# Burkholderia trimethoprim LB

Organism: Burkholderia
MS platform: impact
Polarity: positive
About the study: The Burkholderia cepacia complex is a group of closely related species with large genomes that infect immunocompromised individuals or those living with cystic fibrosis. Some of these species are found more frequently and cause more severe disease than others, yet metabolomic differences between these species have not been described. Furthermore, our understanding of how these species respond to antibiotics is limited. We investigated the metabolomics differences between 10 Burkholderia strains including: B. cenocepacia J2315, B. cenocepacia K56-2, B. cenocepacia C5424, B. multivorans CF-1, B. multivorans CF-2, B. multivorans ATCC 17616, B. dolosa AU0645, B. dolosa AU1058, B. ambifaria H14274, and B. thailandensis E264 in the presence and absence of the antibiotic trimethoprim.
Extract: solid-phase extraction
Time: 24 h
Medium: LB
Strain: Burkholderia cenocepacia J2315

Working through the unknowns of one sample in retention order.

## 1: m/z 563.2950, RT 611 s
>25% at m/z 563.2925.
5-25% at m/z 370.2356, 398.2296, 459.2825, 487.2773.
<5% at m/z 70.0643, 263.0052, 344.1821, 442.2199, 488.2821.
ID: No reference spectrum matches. No formula scored well. Small ions: 70.0643 C4H8N+. Commonly read as 70.0643 (proline immonium), though other structures fit.

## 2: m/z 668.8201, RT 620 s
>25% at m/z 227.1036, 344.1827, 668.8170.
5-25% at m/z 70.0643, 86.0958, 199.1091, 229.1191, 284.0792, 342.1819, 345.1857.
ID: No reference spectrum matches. No formula scored well. Small ions: 86.0958 C5H12N+, 70.0643 C4H8N+. Commonly read as 86.0958 (leucine or isoleucine immonium), 70.0643 (proline immonium), though other structures fit.

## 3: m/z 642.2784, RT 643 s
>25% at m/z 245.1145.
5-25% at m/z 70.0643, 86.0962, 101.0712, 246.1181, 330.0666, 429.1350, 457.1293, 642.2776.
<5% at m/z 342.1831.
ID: Ion formula probably C28H45NNaO14+. This ion alone may not settle the call. (p = 0.76).
Annotated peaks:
  642.2776: precursor
  245.1145: C13H18NaO3+
  86.0962: C5H12N+
  70.0643: C4H8N+

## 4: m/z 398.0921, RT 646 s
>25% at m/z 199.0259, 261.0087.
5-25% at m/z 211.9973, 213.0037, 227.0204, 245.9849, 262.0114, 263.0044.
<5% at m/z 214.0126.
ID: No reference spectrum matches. Candidate ion formulas, none certain: C17H20NO8S+ 0.71. Assuming C17H20NO8S+: assigned ions: 261.0087 C9H9O7S+, 227.0204 C9H7O7+, 213.0037 C8H5O7+, 199.0259 C8H7O6+.

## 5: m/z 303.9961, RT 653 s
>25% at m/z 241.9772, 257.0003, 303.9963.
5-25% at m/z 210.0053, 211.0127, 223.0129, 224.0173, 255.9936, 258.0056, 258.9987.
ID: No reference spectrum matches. Candidate ion formulas, none certain: C10H10NO6S2+ 0.66. If right, neutral C10H9NO6S2, [M+H]+. Precursor loses CH4S to 255.9936.

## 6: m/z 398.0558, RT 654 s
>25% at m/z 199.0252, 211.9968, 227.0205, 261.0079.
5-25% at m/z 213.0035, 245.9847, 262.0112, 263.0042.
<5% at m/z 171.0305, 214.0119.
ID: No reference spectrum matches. Candidate ion formulas, none certain: C16H16NO9S+ 0.74. Assuming C16H16NO9S+: peaks explained: 261.0079 C9H9O7S+, 227.0205 C9H7O7+, 213.0035 C8H5O7+, 199.0252 C8H7O6+, 171.0305 C7H7O5+.

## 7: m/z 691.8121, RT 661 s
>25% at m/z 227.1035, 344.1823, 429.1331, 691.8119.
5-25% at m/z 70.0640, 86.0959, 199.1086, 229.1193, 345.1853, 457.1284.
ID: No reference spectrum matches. No formula scored well. Small ions: 86.0959 C5H12N+.

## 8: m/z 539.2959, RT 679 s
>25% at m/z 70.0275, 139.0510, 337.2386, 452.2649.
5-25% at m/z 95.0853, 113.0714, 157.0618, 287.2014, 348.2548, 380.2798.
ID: Ion formula probably C27H43N2O9+. (p = 0.59).
Annotated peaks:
  452.2649: C24H38NO7+ (loss of C3H5NO2)
  380.2798: C22H38NO4+ (loss of C5H5NO5)
  348.2548: C21H34NO3+ (loss of C6H9NO6)
  337.2386: C20H33O4+
  287.2014: C19H27O2+
  157.0618: C6H9N2O3+
  139.0510: C6H7N2O2+
  113.0714: C5H9N2O+
  95.0853: C7H11+

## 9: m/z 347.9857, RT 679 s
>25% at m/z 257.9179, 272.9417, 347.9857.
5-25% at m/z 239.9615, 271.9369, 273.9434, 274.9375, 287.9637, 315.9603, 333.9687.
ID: Reads as inorganic or metal-containing ion. (p = 0.80)

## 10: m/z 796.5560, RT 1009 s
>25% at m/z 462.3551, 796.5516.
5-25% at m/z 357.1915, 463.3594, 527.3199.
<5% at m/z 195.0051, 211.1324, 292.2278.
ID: [M+Na]+ of C42H79NO11; a weak lead is Rhizoleucinoside, CCCCCCCC(CC(=O)NC(CO)CC(C)C)OC(=O)CC(CCCCCCC)OC(=O)CC(CCCCCCC)OC1OC(C)C(O)C(O)C1O or something close to it. (p = 0.66).
Annotated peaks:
  796.5516: precursor
  462.3551: C26H49NNaO4+
Possible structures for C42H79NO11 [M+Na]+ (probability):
  0.66 Rhizoleucinoside, CCCCCCCC(CC(=O)NC(CO)CC(C)C)OC(=O)CC(CCCCCCC)OC(=O)CC(CCCCCCC)OC1OC(C)C(O)C(O)C1O
  0.34 none of these

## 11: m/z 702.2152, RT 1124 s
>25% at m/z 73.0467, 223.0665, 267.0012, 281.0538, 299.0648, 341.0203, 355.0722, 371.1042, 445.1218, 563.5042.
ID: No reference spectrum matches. No formula scored well.

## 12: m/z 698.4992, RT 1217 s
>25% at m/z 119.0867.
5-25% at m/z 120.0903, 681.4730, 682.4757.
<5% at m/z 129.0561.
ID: Ion C42H68NO7+, likely [M+NH4]+ of C42H64O7; structure open. (p = 0.72).
Annotated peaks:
  681.4730: C42H65O7+ (loss of NH3)
  129.0561: C6H9O3+
  119.0867: C9H11+
Possible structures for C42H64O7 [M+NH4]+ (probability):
  0.33 CCCCCCCCCCCCCCCCCC(=O)OCC(O)C1OC(c2ccc(C)c(C)c2)OC2COC(c3ccc(C)c(C)c3)OC21
  0.67 none of these
